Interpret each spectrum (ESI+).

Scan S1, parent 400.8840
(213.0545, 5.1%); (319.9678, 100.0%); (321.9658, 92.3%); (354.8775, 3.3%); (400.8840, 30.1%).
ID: Reads as inorganic or metal-containing ion. RT = 421 s

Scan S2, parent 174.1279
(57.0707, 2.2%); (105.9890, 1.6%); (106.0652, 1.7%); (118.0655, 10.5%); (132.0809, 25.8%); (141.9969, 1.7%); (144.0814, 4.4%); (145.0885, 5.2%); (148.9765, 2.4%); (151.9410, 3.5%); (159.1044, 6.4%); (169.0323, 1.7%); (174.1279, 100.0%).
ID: [M+H]+ of C12H15N, probably 2,2,4-Trimethyl-1,2-dihydroquinoline, CC1=CC(C)(C)Nc2ccccc21. RT = 513 s.
Structure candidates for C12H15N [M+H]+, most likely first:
2,2,4-Trimethyl-1,2-dihydroquinoline, CC1=CC(C)(C)Nc2ccccc21: 81%
other: 19%
Fragment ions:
m/z 174.1279 C12H16N+ precursor
m/z 159.1044 C11H13N+•
m/z 145.0885 C10H11N+•
m/z 144.0814 C10H10N+
m/z 132.0809 C9H10N+
m/z 118.0655 C8H8N+
m/z 106.0652 C7H8N+
m/z 57.0707 C4H9+

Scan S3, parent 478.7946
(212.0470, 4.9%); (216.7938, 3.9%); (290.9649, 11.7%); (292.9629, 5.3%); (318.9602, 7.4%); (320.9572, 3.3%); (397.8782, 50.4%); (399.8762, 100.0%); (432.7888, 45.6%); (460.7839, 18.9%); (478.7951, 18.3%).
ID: Reads as inorganic or metal-containing ion. RT = 495 s

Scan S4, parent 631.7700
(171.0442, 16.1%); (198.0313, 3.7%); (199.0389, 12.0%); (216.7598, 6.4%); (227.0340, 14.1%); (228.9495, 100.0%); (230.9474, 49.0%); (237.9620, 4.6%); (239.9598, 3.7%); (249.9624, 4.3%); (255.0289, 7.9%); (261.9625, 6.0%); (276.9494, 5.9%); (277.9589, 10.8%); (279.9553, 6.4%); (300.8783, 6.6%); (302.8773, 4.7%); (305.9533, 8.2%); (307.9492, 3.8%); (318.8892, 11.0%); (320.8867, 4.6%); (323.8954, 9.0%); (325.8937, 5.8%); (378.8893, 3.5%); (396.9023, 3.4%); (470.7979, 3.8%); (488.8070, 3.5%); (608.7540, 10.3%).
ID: Reads as inorganic or metal-containing ion. RT = 430 s

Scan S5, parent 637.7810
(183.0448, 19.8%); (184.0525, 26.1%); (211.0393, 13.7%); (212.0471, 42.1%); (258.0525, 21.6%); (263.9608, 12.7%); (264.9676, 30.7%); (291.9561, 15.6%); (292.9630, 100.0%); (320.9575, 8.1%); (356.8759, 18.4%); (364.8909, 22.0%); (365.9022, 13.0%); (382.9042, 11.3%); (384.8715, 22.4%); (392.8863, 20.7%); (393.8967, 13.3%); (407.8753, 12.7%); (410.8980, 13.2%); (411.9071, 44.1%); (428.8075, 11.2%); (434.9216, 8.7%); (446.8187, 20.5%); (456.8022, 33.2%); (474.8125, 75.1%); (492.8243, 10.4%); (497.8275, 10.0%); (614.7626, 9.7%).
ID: Reads as inorganic or metal-containing ion. RT = 420 s

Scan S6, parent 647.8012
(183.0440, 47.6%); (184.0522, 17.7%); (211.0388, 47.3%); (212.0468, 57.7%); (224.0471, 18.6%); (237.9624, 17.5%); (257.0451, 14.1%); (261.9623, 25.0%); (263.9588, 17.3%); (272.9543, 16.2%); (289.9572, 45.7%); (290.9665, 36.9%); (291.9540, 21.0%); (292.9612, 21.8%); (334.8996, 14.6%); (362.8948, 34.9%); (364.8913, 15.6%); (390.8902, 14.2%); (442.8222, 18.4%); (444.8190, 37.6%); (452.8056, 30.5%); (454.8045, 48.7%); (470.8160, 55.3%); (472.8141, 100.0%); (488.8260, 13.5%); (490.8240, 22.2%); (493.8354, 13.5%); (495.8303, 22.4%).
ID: Reads as inorganic or metal-containing ion. RT = 495 s

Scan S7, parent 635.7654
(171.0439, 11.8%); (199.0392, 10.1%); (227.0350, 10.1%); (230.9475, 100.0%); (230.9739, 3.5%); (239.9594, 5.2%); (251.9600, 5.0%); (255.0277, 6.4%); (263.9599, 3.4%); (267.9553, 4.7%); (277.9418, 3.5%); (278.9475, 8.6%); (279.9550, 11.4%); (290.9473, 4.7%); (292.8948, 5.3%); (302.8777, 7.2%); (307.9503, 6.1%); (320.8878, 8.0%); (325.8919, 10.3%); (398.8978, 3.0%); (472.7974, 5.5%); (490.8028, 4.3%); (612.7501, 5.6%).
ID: Reads as inorganic or metal-containing ion. RT = 430 s

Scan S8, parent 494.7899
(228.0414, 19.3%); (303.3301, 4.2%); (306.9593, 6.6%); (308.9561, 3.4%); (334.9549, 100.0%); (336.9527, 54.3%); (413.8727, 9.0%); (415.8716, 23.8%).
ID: Reads as inorganic or metal-containing ion. RT = 435 s

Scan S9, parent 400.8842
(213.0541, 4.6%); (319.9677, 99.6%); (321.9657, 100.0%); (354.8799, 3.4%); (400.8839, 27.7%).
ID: Reads as inorganic or metal-containing ion. RT = 494 s

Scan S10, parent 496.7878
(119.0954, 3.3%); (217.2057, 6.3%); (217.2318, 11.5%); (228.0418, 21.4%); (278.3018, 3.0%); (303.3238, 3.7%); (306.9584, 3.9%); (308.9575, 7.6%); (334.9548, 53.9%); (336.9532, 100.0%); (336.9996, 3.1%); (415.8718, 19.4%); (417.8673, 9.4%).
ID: Reads as inorganic or metal-containing ion. RT = 460 s

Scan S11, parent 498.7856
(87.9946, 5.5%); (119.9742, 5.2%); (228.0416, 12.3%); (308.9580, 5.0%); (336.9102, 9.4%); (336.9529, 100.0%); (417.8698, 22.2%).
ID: Reads as inorganic or metal-containing ion. RT = 435 s

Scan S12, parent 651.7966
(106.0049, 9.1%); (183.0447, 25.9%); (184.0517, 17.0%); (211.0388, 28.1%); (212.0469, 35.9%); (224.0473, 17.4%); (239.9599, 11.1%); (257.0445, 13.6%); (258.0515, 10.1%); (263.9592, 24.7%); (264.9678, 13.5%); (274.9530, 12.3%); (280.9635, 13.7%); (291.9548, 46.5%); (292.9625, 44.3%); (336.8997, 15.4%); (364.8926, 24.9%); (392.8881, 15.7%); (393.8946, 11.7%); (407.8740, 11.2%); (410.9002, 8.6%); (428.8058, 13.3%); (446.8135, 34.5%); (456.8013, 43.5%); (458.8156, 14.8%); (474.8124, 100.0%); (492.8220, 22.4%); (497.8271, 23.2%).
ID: Reads as inorganic or metal-containing ion. RT = 495 s

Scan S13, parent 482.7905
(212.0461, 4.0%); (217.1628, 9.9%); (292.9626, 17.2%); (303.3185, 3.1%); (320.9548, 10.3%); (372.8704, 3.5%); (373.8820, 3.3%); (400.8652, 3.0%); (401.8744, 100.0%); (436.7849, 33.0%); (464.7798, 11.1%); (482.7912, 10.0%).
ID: Reads as inorganic or metal-containing ion. RT = 496 s

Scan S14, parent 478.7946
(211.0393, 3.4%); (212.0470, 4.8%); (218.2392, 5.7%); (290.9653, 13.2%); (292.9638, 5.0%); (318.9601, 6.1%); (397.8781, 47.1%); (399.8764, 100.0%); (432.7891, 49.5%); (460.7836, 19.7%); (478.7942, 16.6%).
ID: Reads as inorganic or metal-containing ion. RT = 421 s

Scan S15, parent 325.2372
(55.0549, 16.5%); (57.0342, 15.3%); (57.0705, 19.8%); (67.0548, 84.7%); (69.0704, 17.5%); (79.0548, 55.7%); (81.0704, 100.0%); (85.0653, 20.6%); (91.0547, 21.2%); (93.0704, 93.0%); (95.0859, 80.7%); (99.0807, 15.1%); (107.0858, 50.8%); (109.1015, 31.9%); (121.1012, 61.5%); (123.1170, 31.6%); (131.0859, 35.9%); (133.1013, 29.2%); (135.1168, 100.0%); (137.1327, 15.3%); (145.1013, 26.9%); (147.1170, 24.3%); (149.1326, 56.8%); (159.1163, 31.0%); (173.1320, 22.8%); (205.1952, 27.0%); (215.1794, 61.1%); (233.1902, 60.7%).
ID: Probably MG 16:3, C19H32O4, as [M+H]+. RT = 540 s.
Fragment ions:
m/z 233.1902 C16H25O+
m/z 215.1794 C16H23+
m/z 205.1952 C15H25+
m/z 173.1320 C13H17+
m/z 159.1163 C12H15+
m/z 149.1326 C11H17+
m/z 147.1170 C11H15+
m/z 145.1013 C11H13+
m/z 137.1327 C10H17+
m/z 135.1168 C10H15+
m/z 133.1013 C10H13+
m/z 131.0859 C10H11+
m/z 123.1170 C9H15+
m/z 121.1012 C9H13+
m/z 109.1015 C8H13+
m/z 107.0858 C8H11+
m/z 99.0807 C6H11O+
m/z 95.0859 C7H11+
m/z 93.0704 C7H9+
m/z 91.0547 C7H7+
m/z 85.0653 C5H9O+
m/z 81.0704 C6H9+
m/z 79.0548 C6H7+
m/z 69.0704 C5H9+
m/z 67.0548 C5H7+
m/z 57.0705 C4H9+
m/z 57.0342 C3H5O+
m/z 55.0549 C4H7+

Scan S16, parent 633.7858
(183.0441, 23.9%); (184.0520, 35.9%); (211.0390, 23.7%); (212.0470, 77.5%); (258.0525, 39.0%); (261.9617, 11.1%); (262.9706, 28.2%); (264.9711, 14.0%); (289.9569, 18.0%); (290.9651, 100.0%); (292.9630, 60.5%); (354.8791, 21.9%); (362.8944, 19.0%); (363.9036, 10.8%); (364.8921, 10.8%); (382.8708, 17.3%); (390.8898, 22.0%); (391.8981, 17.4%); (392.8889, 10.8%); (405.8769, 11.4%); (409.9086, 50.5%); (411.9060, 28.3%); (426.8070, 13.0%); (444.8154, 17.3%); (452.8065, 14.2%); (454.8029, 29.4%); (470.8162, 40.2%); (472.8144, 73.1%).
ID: Reads as inorganic or metal-containing ion. RT = 420 s

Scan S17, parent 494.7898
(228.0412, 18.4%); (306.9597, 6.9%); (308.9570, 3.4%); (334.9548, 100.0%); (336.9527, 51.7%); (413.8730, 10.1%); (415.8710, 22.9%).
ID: Reads as inorganic or metal-containing ion. RT = 460 s

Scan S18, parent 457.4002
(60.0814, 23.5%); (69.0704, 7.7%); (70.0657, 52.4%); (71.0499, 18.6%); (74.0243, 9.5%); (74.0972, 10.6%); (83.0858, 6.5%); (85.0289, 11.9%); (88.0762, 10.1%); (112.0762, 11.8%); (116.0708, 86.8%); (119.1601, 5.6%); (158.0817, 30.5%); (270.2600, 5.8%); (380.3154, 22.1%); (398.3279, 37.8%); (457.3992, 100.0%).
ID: Candidate ion formulas, none certain: C26H53N2O4+, score 0.73. The first would be C26H52N2O4 as [M+H]+. If C26H53N2O4+: fragment formulas: 398.3279 C23H44NO4+, 158.0817 C7H12NO3+, 116.0708 C5H10NO2+, 112.0762 C6H10NO+, 88.0762 C4H10NO+, 85.0289 C4H5O2+, 83.0858 C6H11+, 74.0972 C4H12N+, 74.0243 C2H4NO2+, 71.0499 C4H7O+, 70.0657 C4H8N+, 69.0704 C5H9+, 60.0814 C3H10N+. Losses from the precursor: C3H9N to 398.3279. RT = 546 s

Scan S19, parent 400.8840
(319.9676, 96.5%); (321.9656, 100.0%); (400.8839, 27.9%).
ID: Reads as inorganic or metal-containing ion. RT = 555 s

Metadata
Source given for the study: environmental samples
MS platform: Q Exactive HF
Preparation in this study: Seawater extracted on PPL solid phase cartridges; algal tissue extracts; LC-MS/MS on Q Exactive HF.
Setting: kelp forest site 1
Material: algal tissue extract
Study: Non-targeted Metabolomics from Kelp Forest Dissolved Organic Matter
